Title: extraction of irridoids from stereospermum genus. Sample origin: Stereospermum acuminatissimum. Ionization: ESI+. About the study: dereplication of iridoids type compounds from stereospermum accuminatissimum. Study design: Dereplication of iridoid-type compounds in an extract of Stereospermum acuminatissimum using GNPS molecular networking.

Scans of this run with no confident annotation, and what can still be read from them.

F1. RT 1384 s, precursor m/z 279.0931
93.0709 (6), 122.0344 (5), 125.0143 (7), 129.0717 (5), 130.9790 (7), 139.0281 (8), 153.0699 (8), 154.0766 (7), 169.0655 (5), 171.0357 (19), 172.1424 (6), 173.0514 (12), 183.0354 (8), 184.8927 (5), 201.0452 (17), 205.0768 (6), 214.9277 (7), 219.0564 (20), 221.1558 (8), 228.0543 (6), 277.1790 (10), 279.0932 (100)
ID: Ion formula probably C18H16OP+.

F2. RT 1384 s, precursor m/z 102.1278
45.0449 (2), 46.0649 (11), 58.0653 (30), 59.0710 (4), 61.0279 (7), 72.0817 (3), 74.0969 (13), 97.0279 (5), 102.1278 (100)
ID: Likely Triethylamine, CCN(CC)CC (C6H15N, [M+H]+).
Annotated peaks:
46.0649 C2H8N+ (loss of C4H8)
58.0653 C3H8N+ (loss of C3H8)
72.0817 C4H10N+ (loss of C2H6)
74.0969 C4H12N+ (loss of C2H4)
102.1278 precursor
Candidates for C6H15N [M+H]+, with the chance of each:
Triethylamine, CCN(CC)CC 71%
other 29%

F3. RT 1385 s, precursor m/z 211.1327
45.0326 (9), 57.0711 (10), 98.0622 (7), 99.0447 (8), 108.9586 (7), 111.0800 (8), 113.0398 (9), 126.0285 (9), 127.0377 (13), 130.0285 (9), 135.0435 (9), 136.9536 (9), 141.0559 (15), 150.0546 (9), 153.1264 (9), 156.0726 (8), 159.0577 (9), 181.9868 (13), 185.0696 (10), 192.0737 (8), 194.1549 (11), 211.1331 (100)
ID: Composition C12H19O3+; not identified further. This scan alone may not settle the call.

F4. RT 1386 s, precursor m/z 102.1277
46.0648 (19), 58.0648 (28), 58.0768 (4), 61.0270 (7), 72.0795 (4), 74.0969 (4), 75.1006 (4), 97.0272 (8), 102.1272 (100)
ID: Likely Triethylamine, CCN(CC)CC (C6H15N, [M+H]+). Class: Organonitrogen compounds.
Annotated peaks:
46.0648 C2H8N+ (loss of C4H8)
58.0648 C3H8N+ (loss of C3H8)
74.0969 C4H12N+ (loss of C2H4)
102.1272 precursor
Candidates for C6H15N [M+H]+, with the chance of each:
Triethylamine, CCN(CC)CC 70%
other 30%

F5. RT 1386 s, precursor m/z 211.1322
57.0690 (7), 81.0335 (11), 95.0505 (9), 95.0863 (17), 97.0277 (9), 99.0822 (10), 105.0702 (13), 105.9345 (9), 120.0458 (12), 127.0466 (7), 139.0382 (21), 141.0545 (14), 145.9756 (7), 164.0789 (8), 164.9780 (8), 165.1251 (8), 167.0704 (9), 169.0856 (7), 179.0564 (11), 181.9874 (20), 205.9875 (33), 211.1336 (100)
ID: Composition C12H19O3+; not identified further.

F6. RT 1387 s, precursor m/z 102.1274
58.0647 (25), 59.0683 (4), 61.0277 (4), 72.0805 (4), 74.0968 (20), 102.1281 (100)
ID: Ion C6H16N+, likely [M+H]+ of C6H15N; structure open.
Annotated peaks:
58.0647 C3H8N+ (loss of C3H8)
72.0805 C4H10N+ (loss of C2H6)
74.0968 C4H12N+ (loss of C2H4)
102.1281 precursor
Candidates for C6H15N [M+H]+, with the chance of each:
Triethylamine, CCN(CC)CC 44%
other 56%

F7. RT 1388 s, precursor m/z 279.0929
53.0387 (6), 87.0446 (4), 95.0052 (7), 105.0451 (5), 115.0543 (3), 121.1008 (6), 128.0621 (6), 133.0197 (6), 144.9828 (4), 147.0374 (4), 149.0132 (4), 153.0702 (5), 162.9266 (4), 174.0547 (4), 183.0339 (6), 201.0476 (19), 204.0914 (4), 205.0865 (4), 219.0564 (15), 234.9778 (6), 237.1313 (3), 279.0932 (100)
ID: Ion formula probably C18H16OP+.

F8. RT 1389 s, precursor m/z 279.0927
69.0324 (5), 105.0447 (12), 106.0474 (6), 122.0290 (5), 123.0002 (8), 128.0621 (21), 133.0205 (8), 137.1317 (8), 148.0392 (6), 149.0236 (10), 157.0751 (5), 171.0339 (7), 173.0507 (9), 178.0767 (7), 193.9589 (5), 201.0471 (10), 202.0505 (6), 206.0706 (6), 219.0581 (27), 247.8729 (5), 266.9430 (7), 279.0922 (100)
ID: Ion formula probably C18H16OP+.
